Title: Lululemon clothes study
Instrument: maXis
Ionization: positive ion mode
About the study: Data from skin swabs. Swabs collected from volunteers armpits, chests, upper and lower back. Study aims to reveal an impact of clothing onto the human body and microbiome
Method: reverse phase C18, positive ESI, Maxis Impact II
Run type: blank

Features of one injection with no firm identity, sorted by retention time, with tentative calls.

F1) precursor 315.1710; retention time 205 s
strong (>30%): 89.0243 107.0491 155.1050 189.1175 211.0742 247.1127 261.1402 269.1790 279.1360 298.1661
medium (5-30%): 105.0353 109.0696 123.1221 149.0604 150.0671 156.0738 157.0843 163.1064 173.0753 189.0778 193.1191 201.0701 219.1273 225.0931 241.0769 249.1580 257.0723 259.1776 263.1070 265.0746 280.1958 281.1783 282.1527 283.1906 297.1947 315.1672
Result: Tentative composition C16H28O4P+. This spectrum alone may not be enough to confirm it. Much of the strong signal is not assigned to this ion.

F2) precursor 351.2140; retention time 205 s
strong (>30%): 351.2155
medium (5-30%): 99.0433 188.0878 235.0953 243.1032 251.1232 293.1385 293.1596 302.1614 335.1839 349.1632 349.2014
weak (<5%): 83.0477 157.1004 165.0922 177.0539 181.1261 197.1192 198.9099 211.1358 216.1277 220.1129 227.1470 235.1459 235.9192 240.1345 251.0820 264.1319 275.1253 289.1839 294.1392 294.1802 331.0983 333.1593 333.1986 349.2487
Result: Tentative composition C20H31O5+. This scan alone may not settle the call.

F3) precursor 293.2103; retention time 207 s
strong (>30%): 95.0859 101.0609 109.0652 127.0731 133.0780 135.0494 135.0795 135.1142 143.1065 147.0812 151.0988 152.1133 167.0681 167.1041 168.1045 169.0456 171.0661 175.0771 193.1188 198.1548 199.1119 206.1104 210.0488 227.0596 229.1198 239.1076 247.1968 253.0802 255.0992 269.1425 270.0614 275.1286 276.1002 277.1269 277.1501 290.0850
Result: Tentative composition C18H29O3+. This scan alone may not settle the call. Much of the strong signal is not assigned to this ion.
